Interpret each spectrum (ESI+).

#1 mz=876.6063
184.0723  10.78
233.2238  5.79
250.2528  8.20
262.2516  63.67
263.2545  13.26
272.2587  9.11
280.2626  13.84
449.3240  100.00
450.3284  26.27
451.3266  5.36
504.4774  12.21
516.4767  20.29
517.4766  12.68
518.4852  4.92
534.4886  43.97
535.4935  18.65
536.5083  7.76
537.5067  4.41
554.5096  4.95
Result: Tentatively the lipid Hex2Cer 34:2;O3 (C46H85NO14, [M+H]+). Estimated probability 0.63. Retention time: 574 s.
Assigned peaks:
554.5096 = C34H68NO4+
518.4852 = C34H64NO2+
517.4766 = C31H65O5+
516.4767 = C34H62NO2+
449.3240 = C27H45O5+
280.2626 = C18H34NO+
262.2516 = C18H32N+
233.2238 = C17H29+
184.0723 = C9H12O4+•

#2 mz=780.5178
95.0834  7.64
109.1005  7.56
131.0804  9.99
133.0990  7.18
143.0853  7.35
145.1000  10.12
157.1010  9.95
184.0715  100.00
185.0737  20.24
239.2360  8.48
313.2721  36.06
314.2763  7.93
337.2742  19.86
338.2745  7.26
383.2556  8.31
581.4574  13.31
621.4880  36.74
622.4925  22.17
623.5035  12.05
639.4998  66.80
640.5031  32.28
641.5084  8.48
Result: Best ion formula, uncertain: C43H75NO9P+. Likely class: Glycerophospholipids. Estimated probability 0.80. Retention time: 588 s.
Assigned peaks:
622.4925 = C37H69NO4P+
383.2556 = C25H35O3+
337.2742 = C24H35N+•
313.2721 = C19H37O3+
239.2360 = C16H31O+
184.0715 = C5H15NO4P+
157.1010 = C12H13+
145.1000 = C11H13+
143.0853 = C11H11+
133.0990 = C10H13+
109.1005 = C8H13+
95.0834 = C7H11+

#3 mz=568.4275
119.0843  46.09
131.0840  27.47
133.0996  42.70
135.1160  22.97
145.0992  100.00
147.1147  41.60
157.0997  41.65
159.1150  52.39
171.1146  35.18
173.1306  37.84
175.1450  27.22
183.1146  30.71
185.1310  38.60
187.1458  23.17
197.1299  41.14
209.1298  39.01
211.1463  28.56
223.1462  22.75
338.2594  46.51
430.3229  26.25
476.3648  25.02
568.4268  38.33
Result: By mass alone: 173.1306 C13H17+, 159.1150 C12H15+, 157.0997 C12H13+, 135.1160 C10H15+, 133.0996 C10H13+, 131.0840 C10H11+, 119.0843 C9H11+. Retention time: 578 s.

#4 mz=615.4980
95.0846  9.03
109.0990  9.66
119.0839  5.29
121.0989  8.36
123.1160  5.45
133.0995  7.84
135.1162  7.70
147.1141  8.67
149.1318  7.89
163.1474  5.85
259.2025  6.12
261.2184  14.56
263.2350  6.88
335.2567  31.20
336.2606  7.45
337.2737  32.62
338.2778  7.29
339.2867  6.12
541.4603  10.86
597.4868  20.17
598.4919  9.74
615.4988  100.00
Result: By mass alone: 163.1474 C12H19+, 149.1318 C11H17+, 135.1162 C10H15+, 133.0995 C10H13+, 123.1160 C9H15+, 95.0846 C7H11+. Retention time: 626 s.

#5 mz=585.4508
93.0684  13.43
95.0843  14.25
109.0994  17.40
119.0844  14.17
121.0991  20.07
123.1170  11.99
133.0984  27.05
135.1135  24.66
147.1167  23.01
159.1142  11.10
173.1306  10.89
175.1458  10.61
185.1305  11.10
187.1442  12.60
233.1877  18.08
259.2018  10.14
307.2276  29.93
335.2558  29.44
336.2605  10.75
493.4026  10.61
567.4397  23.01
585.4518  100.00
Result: By mass alone: 147.1167 C11H15+, 119.0844 C9H11+, 95.0843 C7H11+. Retention time: 584 s.

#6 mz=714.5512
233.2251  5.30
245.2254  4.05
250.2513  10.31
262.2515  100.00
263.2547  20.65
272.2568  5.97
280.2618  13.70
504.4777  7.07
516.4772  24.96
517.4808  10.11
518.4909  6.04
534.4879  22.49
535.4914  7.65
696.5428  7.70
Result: Tentatively the lipid HexCer 34:2;O3 (C40H75NO9, [M+H]+). Estimated probability 0.53. Retention time: 593 s.
Assigned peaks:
518.4909 = C34H64NO2+
280.2618 = C18H34NO+
272.2568 = C16H34NO2+
262.2515 = C18H32N+
250.2513 = C17H32N+
245.2254 = C18H29+
233.2251 = C17H29+

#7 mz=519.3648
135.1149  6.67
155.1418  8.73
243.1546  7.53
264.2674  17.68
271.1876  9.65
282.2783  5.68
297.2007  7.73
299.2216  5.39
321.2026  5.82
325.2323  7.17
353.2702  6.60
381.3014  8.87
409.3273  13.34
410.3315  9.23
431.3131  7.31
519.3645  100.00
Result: The ion is C29H52NaO6+. A better scan would help confirm this. Estimated probability 0.96. Retention time: 624 s.
Assigned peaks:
519.3645 = C29H52NaO6+ precursor
431.3131 = C27H43O4+
297.2007 = C15H30NaO4+
243.1546 = C11H24NaO4+
155.1418 = C10H19O+
135.1149 = C10H15+

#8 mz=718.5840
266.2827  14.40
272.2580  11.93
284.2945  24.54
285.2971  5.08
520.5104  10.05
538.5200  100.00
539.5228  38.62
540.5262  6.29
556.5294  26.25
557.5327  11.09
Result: The ion is C40H80NO9+. Retention time: 628 s.

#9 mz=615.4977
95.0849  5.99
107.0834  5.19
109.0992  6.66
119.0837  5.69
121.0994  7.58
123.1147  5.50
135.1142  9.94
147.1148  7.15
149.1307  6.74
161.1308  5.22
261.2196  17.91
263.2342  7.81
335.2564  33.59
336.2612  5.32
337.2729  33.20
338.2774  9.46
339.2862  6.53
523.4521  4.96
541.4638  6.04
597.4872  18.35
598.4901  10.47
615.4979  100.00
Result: Ion C39H67O5+, likely [M+H]+ of C39H66O5; structure open. Likely class: Glycerolipids. Estimated probability 0.91. Retention time: 591 s.
Assigned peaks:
615.4979 = C39H67O5+ precursor
598.4901 = C39H66O4+•
339.2862 = C21H39O3+
337.2729 = C21H37O3+
335.2564 = C21H35O3+
263.2342 = C18H31O+
261.2196 = C18H29O+
161.1308 = C12H17+
149.1307 = C11H17+
147.1148 = C11H15+
123.1147 = C9H15+
121.0994 = C9H13+
119.0837 = C9H11+
109.0992 = C8H13+
107.0834 = C8H11+
95.0849 = C7H11+

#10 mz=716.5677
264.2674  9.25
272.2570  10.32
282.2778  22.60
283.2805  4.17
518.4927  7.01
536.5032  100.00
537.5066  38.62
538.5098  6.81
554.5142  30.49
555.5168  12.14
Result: The ion is C40H78NO9+. Retention time: 602 s.

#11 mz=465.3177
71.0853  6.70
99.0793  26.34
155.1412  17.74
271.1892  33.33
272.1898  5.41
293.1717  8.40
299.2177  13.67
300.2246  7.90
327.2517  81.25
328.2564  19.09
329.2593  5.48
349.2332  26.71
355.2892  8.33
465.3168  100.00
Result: Best ion formula, uncertain: C25H46NaO6+. Retention time: 591 s.
Assigned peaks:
465.3168 = C25H46NaO6+ precursor
349.2332 = C19H34NaO4+
327.2517 = C19H35O4+
293.1717 = C15H26NaO4+
271.1892 = C15H27O4+
155.1412 = C10H19O+
99.0793 = C6H11O+
71.0853 = C5H11+

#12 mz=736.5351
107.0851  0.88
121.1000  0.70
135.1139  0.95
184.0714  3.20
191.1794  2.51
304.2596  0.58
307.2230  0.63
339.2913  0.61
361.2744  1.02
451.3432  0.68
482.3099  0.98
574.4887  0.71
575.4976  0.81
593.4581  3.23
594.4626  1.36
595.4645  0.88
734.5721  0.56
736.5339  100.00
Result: By mass alone: 121.1000 C9H13+, 107.0851 C8H11+. Retention time: 596 s.

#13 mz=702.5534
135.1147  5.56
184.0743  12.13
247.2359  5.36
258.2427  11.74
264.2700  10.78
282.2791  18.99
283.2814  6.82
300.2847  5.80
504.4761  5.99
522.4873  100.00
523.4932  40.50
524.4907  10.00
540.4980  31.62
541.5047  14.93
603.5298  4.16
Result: Tentatively the lipid HexCer 33:1;O3 (C39H75NO9, [M+H]+). Estimated probability 0.58. Retention time: 588 s.
Assigned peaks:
522.4873 = C33H64NO3+
504.4761 = C33H62NO2+
300.2847 = C18H38NO2+
184.0743 = C12H10NO+
135.1147 = C10H15+

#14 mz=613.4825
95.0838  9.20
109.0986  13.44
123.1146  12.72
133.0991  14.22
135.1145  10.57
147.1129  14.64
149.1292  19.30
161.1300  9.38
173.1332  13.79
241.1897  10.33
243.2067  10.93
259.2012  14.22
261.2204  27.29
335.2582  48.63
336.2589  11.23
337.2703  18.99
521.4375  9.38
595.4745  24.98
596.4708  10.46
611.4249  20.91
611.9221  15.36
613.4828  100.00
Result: No annotation. Retention time: 607 s.

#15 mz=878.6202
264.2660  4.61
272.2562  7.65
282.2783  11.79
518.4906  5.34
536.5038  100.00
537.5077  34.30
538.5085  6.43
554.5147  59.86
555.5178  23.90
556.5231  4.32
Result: Best ion formula, uncertain: C46H88NO14+. Retention time: 582 s.

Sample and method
Source given for the study: food metagenome
Instrument: maXis
Method: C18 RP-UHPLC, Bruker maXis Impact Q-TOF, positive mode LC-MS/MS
Material: food and beverage
Extract: ethanol
Title: Global Foodomics dataset 3500
Keywords: food
